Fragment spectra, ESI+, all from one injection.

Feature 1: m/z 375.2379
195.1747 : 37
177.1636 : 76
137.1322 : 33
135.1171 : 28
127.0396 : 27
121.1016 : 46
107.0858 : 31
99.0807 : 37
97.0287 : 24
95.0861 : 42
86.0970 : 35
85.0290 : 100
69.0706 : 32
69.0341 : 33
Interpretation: Neutral losses: C6H12O6 to 195.1747. Fragments with one fitting formula: 135.1171 C10H15+, 127.0396 C6H7O3+, 121.1016 C9H13+, 107.0858 C8H11+, 99.0807 C6H11O+, 97.0287 C5H5O2+, 95.0861 C7H11+, 86.0970 C5H12N+, 85.0290 C4H5O2+, 69.0341 C4H5O+. Possible markers: 86.0970 (leucine or isoleucine immonium). No confident formula. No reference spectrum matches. Retention time: 344 s.

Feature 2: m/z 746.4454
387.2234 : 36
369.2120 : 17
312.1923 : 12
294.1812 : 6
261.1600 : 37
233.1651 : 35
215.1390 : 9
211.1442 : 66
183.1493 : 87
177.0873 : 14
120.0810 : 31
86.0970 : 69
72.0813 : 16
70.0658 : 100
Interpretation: Fragments with one fitting formula: 120.0810 C8H10N+, 86.0970 C5H12N+, 72.0813 C4H10N+, 70.0658 C4H8N+. Possible markers: 120.0810 (phenylalanine immonium), 86.0970 (leucine or isoleucine immonium), 70.0658 (proline immonium). No confident formula. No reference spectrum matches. Retention time: 343 s.

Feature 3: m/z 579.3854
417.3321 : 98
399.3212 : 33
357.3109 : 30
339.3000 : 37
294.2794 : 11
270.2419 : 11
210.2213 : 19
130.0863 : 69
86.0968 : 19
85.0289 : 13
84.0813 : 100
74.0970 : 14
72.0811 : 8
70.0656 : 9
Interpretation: Fragments with one fitting formula: 130.0863 C6H12NO2+, 86.0968 C5H12N+, 85.0289 C4H5O2+, 84.0813 C5H10N+, 74.0970 C4H12N+, 72.0811 C4H10N+, 70.0656 C4H8N+. Possible markers: 86.0968 (leucine or isoleucine immonium), 84.0813 (lysine or pipecolate immonium). No confident formula. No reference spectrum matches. Retention time: 352 s.

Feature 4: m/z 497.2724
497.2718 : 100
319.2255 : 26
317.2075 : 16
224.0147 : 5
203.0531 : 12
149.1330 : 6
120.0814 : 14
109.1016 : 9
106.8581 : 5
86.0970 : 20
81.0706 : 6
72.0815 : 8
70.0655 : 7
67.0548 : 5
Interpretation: Fragments with one fitting formula: 149.1330 C11H17+, 120.0814 C8H10N+, 109.1016 C8H13+, 86.0970 C5H12N+, 70.0655 C4H8N+, 67.0548 C5H7+. Possible markers: 120.0814 (phenylalanine immonium), 86.0970 (leucine or isoleucine immonium), 70.0655 (proline immonium). No confident formula. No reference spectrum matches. Retention time: 362 s.

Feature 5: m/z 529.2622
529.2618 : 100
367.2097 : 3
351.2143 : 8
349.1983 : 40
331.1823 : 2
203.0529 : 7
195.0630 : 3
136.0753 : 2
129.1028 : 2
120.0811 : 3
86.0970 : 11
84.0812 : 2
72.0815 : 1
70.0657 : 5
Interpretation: Fragments with one fitting formula: 120.0811 C8H10N+, 86.0970 C5H12N+, 70.0657 C4H8N+. Possible markers: 86.0970 (leucine or isoleucine immonium). No confident formula. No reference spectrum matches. Retention time: 334 s.

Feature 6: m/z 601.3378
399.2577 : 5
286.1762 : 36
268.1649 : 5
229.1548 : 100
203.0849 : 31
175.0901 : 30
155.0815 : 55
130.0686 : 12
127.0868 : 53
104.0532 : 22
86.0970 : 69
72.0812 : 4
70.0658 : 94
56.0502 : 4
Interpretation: Ion formula probably C27H49N6O7S+. Confidence 0.58. Retention time: 331 s.
Assigned peaks: 56.0502 = C3H6N+; 70.0658 = C4H8N+; 72.0812 = C4H10N+; 86.0970 = C5H12N+; 104.0532 = C4H10NS+; 127.0868 = C6H11N2O+; 130.0686 = C6H12NS+; 155.0815 = C7H11N2O2+; 175.0901 = C7H15N2OS+; 203.0849 = C8H15N2O2S+; 229.1548 = C11H21N2O3+; 286.1762 = C13H24N3O4+

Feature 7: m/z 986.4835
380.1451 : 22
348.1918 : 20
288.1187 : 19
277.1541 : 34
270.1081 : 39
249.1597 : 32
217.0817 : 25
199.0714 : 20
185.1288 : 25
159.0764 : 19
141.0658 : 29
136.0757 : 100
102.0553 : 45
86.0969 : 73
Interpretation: Fragments with one fitting formula: 159.0764 C6H11N2O3+, 141.0658 C6H9N2O2+, 136.0757 C8H10NO+, 102.0553 C4H8NO2+, 86.0969 C5H12N+. Possible markers: 136.0757 (tyrosine immonium), 86.0969 (leucine or isoleucine immonium). No confident formula. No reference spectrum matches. Retention time: 332 s.

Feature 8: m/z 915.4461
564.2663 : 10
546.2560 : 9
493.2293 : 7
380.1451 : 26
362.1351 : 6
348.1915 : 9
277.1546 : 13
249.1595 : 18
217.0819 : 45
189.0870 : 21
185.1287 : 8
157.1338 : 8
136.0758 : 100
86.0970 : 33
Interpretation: Fragments with one fitting formula: 157.1338 C8H17N2O+, 136.0758 C8H10NO+, 86.0970 C5H12N+. Possible markers: 136.0758 (tyrosine immonium), 86.0970 (leucine or isoleucine immonium). No confident formula. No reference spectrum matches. Retention time: 331 s.

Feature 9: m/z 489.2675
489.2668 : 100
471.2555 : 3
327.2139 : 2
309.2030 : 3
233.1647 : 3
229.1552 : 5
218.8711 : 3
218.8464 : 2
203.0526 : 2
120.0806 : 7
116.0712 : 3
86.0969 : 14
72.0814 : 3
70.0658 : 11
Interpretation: Fragments with one fitting formula: 116.0712 C5H10NO2+, 86.0969 C5H12N+, 72.0814 C4H10N+, 70.0658 C4H8N+. Possible markers: 86.0969 (leucine or isoleucine immonium), 70.0658 (proline immonium). No confident formula. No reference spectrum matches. Retention time: 352 s.

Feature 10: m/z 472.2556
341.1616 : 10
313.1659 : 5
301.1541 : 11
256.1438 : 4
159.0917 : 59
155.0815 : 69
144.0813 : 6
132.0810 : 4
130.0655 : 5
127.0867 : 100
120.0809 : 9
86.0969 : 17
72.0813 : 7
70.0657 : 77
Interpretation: Tentatively CC(C)CC(NC(=O)C(Cc1c[nH]c2ccccc12)NC(=O)C1CCCN1C(=O)CN)C(=O)O or a related isomer (C24H33N5O5, [M+H]+). Class: Polypeptides. Confidence 0.52. Retention time: 330 s.
Ranked candidates for C24H33N5O5 [M+H]+: 6% CC(C)CC(NC(=O)C(Cc1c[nH]c2ccccc12)NC(=O)C1CCCN1C(=O)CN)C(=O)O; 4% CCC(C)C(NC(=O)C(Cc1c[nH]c2ccccc12)NC(=O)C1CCCN1C(=O)CN)C(=O)O (in silico); 90% not listed
Assigned peaks: 70.0657 = C4H8N+; 72.0813 = C4H10N+; 86.0969 = C5H12N+; 120.0809 = C8H10N+; 127.0867 = C6H11N2O+; 130.0655 = C9H8N+; 132.0810 = C9H10N+; 144.0813 = C10H10N+; 155.0815 = C7H11N2O2+; 159.0917 = C10H11N2+; 301.1541 = C15H19N5O2+•; 313.1659 = C17H21N4O2+; 341.1616 = C18H21N4O3+

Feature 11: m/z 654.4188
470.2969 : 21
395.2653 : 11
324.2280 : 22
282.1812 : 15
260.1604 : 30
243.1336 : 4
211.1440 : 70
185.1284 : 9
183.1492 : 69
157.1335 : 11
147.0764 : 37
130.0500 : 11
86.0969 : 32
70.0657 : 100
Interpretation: Ion formula probably C31H56N7O8+. Confidence 0.53. Retention time: 332 s.
Assigned peaks: 70.0657 = C4H8N+; 86.0969 = C5H12N+; 130.0500 = C5H8NO3+; 147.0764 = C5H11N2O3+; 157.1335 = C8H17N2O+; 183.1492 = C10H19N2O+; 185.1284 = C9H17N2O2+; 211.1440 = C11H19N2O2+; 260.1604 = C11H22N3O4+; 282.1812 = C14H24N3O3+; 324.2280 = C15H28N6O2+•

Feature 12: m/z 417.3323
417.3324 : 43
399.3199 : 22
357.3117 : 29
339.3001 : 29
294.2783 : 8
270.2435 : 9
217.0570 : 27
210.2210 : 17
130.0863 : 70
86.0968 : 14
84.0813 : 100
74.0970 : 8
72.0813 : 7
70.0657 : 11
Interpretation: Ion C22H45N2O5+, likely [M+H]+ of C22H44N2O5; structure open. Class: Carboxylic acids and derivatives. Confidence 0.86. Retention time: 354 s.
Assigned peaks: 70.0657 = C4H8N+; 72.0813 = C4H10N+; 74.0970 = C4H12N+; 84.0813 = C5H10N+; 86.0968 = C5H12N+; 130.0863 = C6H12NO2+; 270.2435 = C16H32NO2+; 357.3117 = C20H41N2O3+; 417.3324 = precursor

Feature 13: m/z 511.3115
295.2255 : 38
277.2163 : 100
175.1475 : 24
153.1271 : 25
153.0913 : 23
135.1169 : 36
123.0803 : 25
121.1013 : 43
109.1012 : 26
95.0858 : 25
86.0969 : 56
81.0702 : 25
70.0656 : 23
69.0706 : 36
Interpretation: Ion formula probably C25H43N4O7+. Another ion of the same compound would help confirm this. Confidence 0.58. Retention time: 355 s.
Assigned peaks: 69.0706 = C5H9+; 70.0656 = C4H8N+; 81.0702 = C6H9+; 86.0969 = C5H12N+; 95.0858 = C7H11+; 109.1012 = C8H13+; 121.1013 = C9H13+; 123.0803 = C8H11O+; 135.1169 = C10H15+; 153.0913 = C9H13O2+; 153.1271 = C10H17O+; 277.2163 = C18H29O2+; 295.2255 = C16H29N3O2+•

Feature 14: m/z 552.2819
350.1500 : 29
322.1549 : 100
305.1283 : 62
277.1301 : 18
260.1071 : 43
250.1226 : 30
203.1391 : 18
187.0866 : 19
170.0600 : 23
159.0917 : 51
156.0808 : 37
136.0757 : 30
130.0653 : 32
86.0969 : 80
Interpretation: Ion formula probably C29H38N5O6+. Class: Polypeptides. Confidence 0.63. Retention time: 328 s.
Assigned peaks: 86.0969 = C5H12N+; 130.0653 = C9H8N+; 136.0757 = C8H10NO+; 156.0808 = C11H10N+; 159.0917 = C10H11N2+; 170.0600 = C11H8NO+; 187.0866 = C11H11N2O+; 203.1391 = C9H19N2O3+; 250.1226 = C17H16NO+; 260.1071 = C18H14NO+; 277.1301 = C13H17N4O3+; 305.1283 = C17H15N5O+•; 350.1500 = C20H20N3O3+

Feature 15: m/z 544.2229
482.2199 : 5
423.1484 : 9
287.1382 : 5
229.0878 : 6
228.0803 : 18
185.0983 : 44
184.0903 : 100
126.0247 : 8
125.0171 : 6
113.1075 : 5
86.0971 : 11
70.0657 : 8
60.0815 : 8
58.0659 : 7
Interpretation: Fragments with one fitting formula: 86.0971 C5H12N+, 70.0657 C4H8N+. No confident formula. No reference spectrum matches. Retention time: 337 s.

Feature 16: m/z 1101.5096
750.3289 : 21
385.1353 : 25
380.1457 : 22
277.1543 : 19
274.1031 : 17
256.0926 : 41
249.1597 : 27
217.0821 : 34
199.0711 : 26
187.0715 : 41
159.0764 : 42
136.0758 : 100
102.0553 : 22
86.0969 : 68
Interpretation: Fragments with one fitting formula: 159.0764 C6H11N2O3+, 136.0758 C8H10NO+, 102.0553 C4H8NO2+, 86.0969 C5H12N+. Possible markers: 136.0758 (tyrosine immonium), 86.0969 (leucine or isoleucine immonium). No confident formula. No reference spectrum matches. Retention time: 359 s.

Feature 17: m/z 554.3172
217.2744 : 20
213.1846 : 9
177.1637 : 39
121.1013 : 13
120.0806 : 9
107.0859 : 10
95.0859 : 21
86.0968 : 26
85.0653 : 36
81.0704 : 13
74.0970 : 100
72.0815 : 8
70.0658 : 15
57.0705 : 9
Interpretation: Ion formula probably C25H48NO12+. Confidence 0.56. Retention time: 354 s.
Assigned peaks: 57.0705 = C4H9+; 81.0704 = C6H9+; 85.0653 = C5H9O+; 95.0859 = C7H11+; 107.0859 = C8H11+; 121.1013 = C9H13+; 177.1637 = C13H21+; 213.1846 = C13H25O2+

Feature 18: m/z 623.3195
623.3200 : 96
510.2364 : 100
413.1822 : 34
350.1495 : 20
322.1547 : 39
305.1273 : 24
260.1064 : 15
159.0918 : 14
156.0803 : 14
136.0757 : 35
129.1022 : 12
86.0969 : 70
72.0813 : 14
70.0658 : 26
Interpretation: Fragments with one fitting formula: 159.0918 C10H11N2+, 136.0757 C8H10NO+, 129.1022 C6H13N2O+, 86.0969 C5H12N+, 72.0813 C4H10N+, 70.0658 C4H8N+. Possible markers: 136.0757 (tyrosine immonium), 86.0969 (leucine or isoleucine immonium), 70.0658 (proline immonium). No confident formula. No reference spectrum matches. Retention time: 333 s.

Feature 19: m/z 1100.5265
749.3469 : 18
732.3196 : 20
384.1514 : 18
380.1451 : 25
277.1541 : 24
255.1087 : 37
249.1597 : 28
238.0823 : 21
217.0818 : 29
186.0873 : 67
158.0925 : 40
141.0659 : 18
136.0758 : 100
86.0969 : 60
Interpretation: Fragments with one fitting formula: 158.0925 C6H12N3O2+, 141.0659 C6H9N2O2+, 136.0758 C8H10NO+, 86.0969 C5H12N+. Possible markers: 136.0758 (tyrosine immonium), 86.0969 (leucine or isoleucine immonium). No confident formula. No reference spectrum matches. Retention time: 337 s.

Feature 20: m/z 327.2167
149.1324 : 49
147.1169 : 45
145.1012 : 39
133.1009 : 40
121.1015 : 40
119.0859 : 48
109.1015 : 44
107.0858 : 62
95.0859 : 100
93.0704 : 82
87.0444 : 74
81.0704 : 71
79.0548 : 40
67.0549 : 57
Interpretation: Fragments with one fitting formula: 149.1324 C11H17+, 147.1169 C11H15+, 121.1015 C9H13+, 119.0859 C9H11+, 109.1015 C8H13+, 107.0858 C8H11+, 95.0859 C7H11+, 93.0704 C7H9+, 87.0444 C4H7O2+, 81.0704 C6H9+, 79.0548 C6H7+. No confident formula. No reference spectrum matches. Retention time: 345 s.

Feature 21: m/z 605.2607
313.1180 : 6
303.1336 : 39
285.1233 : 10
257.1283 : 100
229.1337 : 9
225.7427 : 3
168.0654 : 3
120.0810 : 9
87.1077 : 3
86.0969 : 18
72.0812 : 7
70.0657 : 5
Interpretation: Ion C32H37N4O8+, likely [2M+H]+ of C16H18N2O4; structure open. Another ion of the same compound would help confirm this. Confidence 0.80. Retention time: 360 s.
Assigned peaks: 70.0657 = C4H8N+; 72.0812 = C4H10N+; 86.0969 = C5H12N+; 120.0810 = C8H10N+; 229.1337 = C14H17N2O+; 257.1283 = C15H17N2O2+; 285.1233 = C16H17N2O3+

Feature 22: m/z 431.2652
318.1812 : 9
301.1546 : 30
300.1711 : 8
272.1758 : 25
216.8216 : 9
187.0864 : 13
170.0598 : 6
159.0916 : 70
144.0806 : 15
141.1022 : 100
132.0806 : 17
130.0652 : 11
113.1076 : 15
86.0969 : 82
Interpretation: Ion C23H35N4O4+, likely [M+H]+ of C23H34N4O4; structure open. Confidence 0.99. Retention time: 355 s.
Ranked candidates for C23H34N4O4 [M+H]+: 6% CCC(C)C(N)C(=O)NC(Cc1c[nH]c2ccccc12)C(=O)NC(C(=O)O)C(C)CC; 4% CCC(C)C(NC(=O)C(Cc1c[nH]c2ccccc12)NC(=O)C(N)CC(C)C)C(=O)O; 90% not listed
Assigned peaks: 86.0969 = C5H12N+; 113.1076 = C6H13N2+; 130.0652 = C9H8N+; 132.0806 = C9H10N+; 141.1022 = C7H13N2O+; 144.0806 = C10H10N+; 159.0916 = C10H11N2+; 170.0598 = C11H8NO+; 187.0864 = C11H11N2O+; 272.1758 = C16H22N3O+; 300.1711 = C17H22N3O2+; 301.1546 = C17H21N2O3+; 318.1812 = C17H24N3O3+

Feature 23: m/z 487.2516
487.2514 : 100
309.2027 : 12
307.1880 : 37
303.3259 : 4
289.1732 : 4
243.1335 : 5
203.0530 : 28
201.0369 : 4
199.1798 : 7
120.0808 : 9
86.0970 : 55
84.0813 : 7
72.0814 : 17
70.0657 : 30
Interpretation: Neutral losses: C6H12O6 to 307.1880. Fragments with one fitting formula: 120.0808 C8H10N+, 86.0970 C5H12N+, 84.0813 C5H10N+, 72.0814 C4H10N+, 70.0657 C4H8N+. Possible markers: 120.0808 (phenylalanine immonium), 86.0970 (leucine or isoleucine immonium), 70.0657 (proline immonium). No confident formula. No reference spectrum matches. Retention time: 330 s.

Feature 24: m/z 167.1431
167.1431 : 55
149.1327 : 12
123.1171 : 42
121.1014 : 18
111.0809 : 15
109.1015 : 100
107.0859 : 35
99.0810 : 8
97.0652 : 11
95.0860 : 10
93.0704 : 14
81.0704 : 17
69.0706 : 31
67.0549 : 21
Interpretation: Ion C11H19O+, likely [M+H]+ of C11H18O; structure open. Confidence 0.76. Retention time: 362 s.
Ranked candidates for C11H18O [M+H]+: 39% 2,6,6-Trimethyl-1-cyclohexene-1-acetaldehyde, CC1=C(CC=O)C(C)(C)CCC1; 6% 3-(2,2,3-trimethylcyclopent-3-en-1-yl)propanal, CC1=CCC(CCC=O)C1(C)C; 5% 1-[(1R,2S)-1,2,4-trimethylcyclohex-3-en-1-yl]ethanone, CC(=O)C1(C)CCC(C)=CC1C; 4% 2-(3,5,5-trimethylcyclohex-2-en-1-yl)acetaldehyde, CC1=CC(CC=O)CC(C)(C)C1; 4% CC(C)=CC1C(CC=O)C1(C)C; 42% not listed
Assigned peaks: 67.0549 = C5H7+; 69.0706 = C5H9+; 81.0704 = C6H9+; 93.0704 = C7H9+; 95.0860 = C7H11+; 97.0652 = C6H9O+; 99.0810 = C6H11O+; 107.0859 = C8H11+; 109.1015 = C8H13+; 111.0809 = C7H11O+; 121.1014 = C9H13+; 123.1171 = C9H15+; 149.1327 = C11H17+; 167.1431 = precursor

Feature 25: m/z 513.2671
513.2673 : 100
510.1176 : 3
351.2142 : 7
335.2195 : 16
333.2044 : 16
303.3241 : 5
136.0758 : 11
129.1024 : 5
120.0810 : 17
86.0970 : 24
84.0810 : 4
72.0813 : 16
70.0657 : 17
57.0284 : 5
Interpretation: Neutral losses: C6H10O5 to 351.2142, C6H12O6 to 333.2044. Fragments with one fitting formula: 136.0758 C8H10NO+, 129.1024 C6H13N2O+, 120.0810 C8H10N+, 86.0970 C5H12N+, 84.0810 C5H10N+, 72.0813 C4H10N+, 70.0657 C4H8N+. Possible markers: 136.0758 (tyrosine immonium), 120.0810 (phenylalanine immonium), 86.0970 (leucine or isoleucine immonium). Tentative formulas, best first: C22H37N6O8+ 0.12. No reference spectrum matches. Retention time: 348 s.

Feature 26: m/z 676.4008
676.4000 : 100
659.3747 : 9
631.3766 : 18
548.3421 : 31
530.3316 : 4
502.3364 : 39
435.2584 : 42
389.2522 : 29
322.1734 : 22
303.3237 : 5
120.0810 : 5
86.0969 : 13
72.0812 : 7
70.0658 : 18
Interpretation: Fragments with one fitting formula: 120.0810 C8H10N+, 86.0969 C5H12N+, 72.0812 C4H10N+, 70.0658 C4H8N+. Possible markers: 86.0969 (leucine or isoleucine immonium), 70.0658 (proline immonium). No confident formula. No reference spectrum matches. Retention time: 333 s.

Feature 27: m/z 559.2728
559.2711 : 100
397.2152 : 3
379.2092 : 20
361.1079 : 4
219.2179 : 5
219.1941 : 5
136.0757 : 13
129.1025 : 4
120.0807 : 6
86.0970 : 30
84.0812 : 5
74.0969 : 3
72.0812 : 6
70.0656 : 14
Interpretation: Fragments with one fitting formula: 136.0757 C8H10NO+, 129.1025 C6H13N2O+, 120.0807 C8H10N+, 86.0970 C5H12N+, 84.0812 C5H10N+, 74.0969 C4H12N+, 72.0812 C4H10N+, 70.0656 C4H8N+. Possible markers: 136.0757 (tyrosine immonium), 120.0807 (phenylalanine immonium), 86.0970 (leucine or isoleucine immonium). No confident formula. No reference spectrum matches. Retention time: 339 s.

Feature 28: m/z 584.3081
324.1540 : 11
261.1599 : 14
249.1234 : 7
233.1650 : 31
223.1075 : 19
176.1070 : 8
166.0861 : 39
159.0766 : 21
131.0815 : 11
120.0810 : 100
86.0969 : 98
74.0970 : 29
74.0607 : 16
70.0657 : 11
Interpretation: Ion formula probably C30H42N5O7+. Confidence 0.56. Retention time: 340 s.
Ranked candidates for C30H41N5O7 [M+H]+: 11% CCC(C)C(N)C(=O)NC(Cc1ccccc1)C(=O)NC(C(=O)NCC(=O)NC(Cc1ccccc1)C(=O)O)C(C)O (in silico); 89% not listed
Assigned peaks: 70.0657 = C4H8N+; 74.0607 = C3H8NO+; 74.0970 = C4H12N+; 86.0969 = C5H12N+; 120.0810 = C8H10N+; 131.0815 = C5H11N2O2+; 159.0766 = C6H11N2O3+; 166.0861 = C9H12NO2+; 176.1070 = C11H14NO+; 223.1075 = C11H15N2O3+; 233.1650 = C14H21N2O+; 249.1234 = C13H17N2O3+; 261.1599 = C15H21N2O2+

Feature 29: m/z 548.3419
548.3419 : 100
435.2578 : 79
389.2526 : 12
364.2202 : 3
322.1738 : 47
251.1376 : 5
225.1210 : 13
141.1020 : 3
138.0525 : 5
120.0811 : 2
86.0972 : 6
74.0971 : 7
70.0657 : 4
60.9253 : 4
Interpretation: Ion C26H47N5NaO6+, likely [M+Na]+ of C26H47N5O6; structure open. Confidence 0.83. Retention time: 359 s.
Assigned peaks: 70.0657 = C4H8N+; 74.0971 = C4H12N+; 86.0972 = C5H12N+; 138.0525 = C5H9NNaO2+; 225.1210 = C9H18N2NaO3+; 251.1376 = C11H20N2NaO3+; 389.2526 = C19H34N4NaO3+; 435.2578 = C20H36N4NaO5+; 548.3419 = precursor

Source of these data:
Species: Chlorogloeopsis fritschii PCC 6912
Instrument: Q Exactive HF
Sample metadata: material: culture supernatant; extract: solid phase extraction; setting: shaking flask culture
Study: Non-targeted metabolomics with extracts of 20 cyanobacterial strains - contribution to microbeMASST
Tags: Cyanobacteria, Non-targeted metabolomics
